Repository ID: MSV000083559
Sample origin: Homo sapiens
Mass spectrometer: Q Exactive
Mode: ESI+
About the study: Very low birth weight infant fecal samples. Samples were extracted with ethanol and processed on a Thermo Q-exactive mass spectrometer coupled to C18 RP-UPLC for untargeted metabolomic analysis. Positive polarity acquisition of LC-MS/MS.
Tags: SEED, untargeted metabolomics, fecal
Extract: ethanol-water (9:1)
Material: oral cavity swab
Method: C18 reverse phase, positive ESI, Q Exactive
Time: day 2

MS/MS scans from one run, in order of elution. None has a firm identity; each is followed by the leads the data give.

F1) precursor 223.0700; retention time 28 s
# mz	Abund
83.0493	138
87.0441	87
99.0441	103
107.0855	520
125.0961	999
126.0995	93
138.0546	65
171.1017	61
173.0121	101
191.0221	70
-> Low-mass fragments fit 87.0441 C4H7O2+. No formula scored well. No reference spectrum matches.

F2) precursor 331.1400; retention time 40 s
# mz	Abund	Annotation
84.0445	31
104.1070	44
105.0334	67	C7H5O+
149.0598	999	C9H9O2+
169.0497	56	C8H9O4+
189.0433	36
191.0591	35
215.0588	27
287.1154	125
331.1363	162	C15H23O8+ precursor
-> Tentative composition C15H23O8+.
Possible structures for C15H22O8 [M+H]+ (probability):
  15% O=C(OCCOCC(O)C(O)C(O)C(O)CO)c1ccccc1 (in silico)
  85% something else

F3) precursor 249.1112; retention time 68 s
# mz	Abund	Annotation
59.0496	361	C3H7O+
99.0440	290	C5H7O2+
109.0647	203	C7H9O+
139.0390	999	C7H7O3+
183.0311	216
191.0700	213	C11H11O3+ (C3H6O lost)
203.0571	208
227.0228	290
229.0381	730
247.0485	309
-> Tentative composition C14H17O4+.

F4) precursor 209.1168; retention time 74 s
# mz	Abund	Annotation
96.0443	999
99.0440	269	C5H7O2+
107.0855	176	C8H11+
109.0648	717	C7H9O+
123.0804	177
131.0855	146	C10H11+ (C2H6O3 lost)
149.0962	363
151.0754	738	C9H11O2+ (C3H6O lost)
155.1067	437	C9H15O2+ (C3H2O lost)
191.1066	149	C12H15O2+ (H2O lost)
-> Ion formula C12H17O3+; adduct and structure open.

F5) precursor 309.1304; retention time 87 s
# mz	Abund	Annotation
95.0491	62	C6H7O+
99.0440	88	C5H7O2+
123.0805	65
135.0808	53
139.0390	64	C7H7O3+
165.0909	55	C10H13O2+
191.0700	113	C11H11O3+
242.0810	56
263.0915	66
309.1296	999	C14H22NaO6+ precursor
-> Tentative composition C14H22NaO6+.

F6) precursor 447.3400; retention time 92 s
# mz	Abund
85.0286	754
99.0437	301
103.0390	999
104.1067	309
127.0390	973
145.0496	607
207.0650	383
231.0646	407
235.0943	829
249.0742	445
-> Low-mass fragments fit 104.1067 C5H14NO+, 103.0390 C4H7O3+, 85.0286 C4H5O2+. Often a marker: 104.1067 (choline); isomers are possible. No formula scored well. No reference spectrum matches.

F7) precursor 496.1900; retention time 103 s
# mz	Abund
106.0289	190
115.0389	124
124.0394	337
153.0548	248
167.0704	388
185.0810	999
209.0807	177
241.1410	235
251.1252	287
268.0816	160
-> Low-mass fragments fit 115.0389 C5H7O3+. No formula scored well. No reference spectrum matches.

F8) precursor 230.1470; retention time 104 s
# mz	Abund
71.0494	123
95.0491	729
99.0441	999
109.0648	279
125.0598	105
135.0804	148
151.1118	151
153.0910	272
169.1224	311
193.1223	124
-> Ion C12H21O4+, likely [M+H]+ of C12H20O4; structure open. What was isolated is the M+1 isotope of that ion.

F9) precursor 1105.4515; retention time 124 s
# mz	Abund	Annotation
109.1012	64	C8H13+
119.0857	48	C9H11+
135.1168	98	C10H15+
175.1480	56	C13H19+
193.1587	105	C13H21O+
211.1693	362	C13H23O2+
212.1730	53
249.1121	999	C14H17O4+
250.1154	109
267.1220	57	C14H19O5+
-> Tentatively Lyoniside, COc1cc(C2c3c(cc(OC)c(O)c3OC)CC(CO)C2COC2OCC(O)C(O)C2O)cc(OC)c1O or a related isomer (C27H36O12, [2M+H]+). This ion alone may not settle the call.

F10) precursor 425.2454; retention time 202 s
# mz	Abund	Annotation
71.0494	766	C4H7O+
81.0700	589	C6H9+
93.0699	602	C7H9+
95.0491	562	C6H7O+
95.0855	687	C7H11+
99.0440	999	C5H7O2+
107.0854	654	C8H11+
109.0648	581	C7H9O+
125.0961	701
127.1117	580	C8H15O+
-> Tentative composition C25H38KO3+.

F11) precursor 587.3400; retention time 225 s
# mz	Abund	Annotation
59.0496	642	C3H7O+
81.0700	371	C6H9+
83.0856	410	C6H11+
95.0855	336	C7H11+
97.1012	440	C7H13+
107.0855	380	C8H11+
109.1012	341	C8H13+
125.0960	776
189.1121	470	C9H17O4+
227.1278	999	C12H19O4+
-> Tentative composition C30H51O11+. This ion alone may not settle the call.

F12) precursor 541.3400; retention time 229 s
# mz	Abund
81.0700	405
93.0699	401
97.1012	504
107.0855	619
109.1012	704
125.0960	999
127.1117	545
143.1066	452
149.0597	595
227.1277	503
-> Low-mass fragments fit 109.1012 C8H13+, 107.0855 C8H11+, 97.1012 C7H13+, 93.0699 C7H9+, 81.0700 C6H9+. Formula candidates: C29H49O9+ 0.13. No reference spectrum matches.

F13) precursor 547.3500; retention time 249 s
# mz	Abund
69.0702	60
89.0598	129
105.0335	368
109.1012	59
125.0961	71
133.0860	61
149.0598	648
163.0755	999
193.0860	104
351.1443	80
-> Low-mass fragments fit 109.1012 C8H13+, 89.0598 C4H9O2+, 69.0702 C5H9+. Formula candidates: C27H52N2O7P+ 0.10; C28H51O10+ 0.08. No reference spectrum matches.

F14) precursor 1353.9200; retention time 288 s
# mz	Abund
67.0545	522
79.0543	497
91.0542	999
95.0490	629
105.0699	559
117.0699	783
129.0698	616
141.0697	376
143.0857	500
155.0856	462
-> Low-mass fragments fit 155.0856 C12H11+, 143.0857 C11H11+, 141.0697 C11H9+, 129.0698 C10H9+, 117.0699 C9H9+, 105.0699 C8H9+, 91.0542 C7H7+, 79.0543 C6H7+, 67.0545 C5H7+. Often a marker: 91.0542 (benzyl or tropylium); isomers are possible. No formula scored well. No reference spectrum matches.

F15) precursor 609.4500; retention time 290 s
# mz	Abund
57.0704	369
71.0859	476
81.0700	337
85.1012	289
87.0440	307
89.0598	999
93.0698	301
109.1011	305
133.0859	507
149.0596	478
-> Low-mass fragments fit 109.1011 C8H13+, 93.0698 C7H9+, 89.0598 C4H9O2+, 87.0440 C4H7O2+, 85.1012 C6H13+, 81.0700 C6H9+, 71.0859 C5H11+, 57.0704 C4H9+. Often a marker: 89.0598 (polyethylene glycol unit); isomers are possible. No formula scored well. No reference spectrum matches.

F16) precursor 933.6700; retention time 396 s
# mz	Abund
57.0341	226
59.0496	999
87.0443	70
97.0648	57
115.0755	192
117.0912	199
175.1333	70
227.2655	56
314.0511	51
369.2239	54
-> Low-mass fragments fit 117.0912 C6H13O2+, 87.0443 C4H7O2+, 59.0496 C3H7O+, 57.0341 C3H5O+. No formula scored well. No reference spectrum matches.

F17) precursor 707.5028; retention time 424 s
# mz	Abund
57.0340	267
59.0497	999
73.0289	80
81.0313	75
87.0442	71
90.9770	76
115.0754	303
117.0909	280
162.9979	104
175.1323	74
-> Low-mass fragments fit 87.0442 C4H7O2+, 73.0289 C3H5O2+, 59.0497 C3H7O+, 57.0340 C3H5O+. No formula scored well. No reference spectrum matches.

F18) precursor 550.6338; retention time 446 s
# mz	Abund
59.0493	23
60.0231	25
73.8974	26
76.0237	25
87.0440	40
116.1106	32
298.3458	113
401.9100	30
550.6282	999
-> Low-mass fragments fit 87.0440 C4H7O2+, 59.0493 C3H7O+. No formula scored well. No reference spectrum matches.
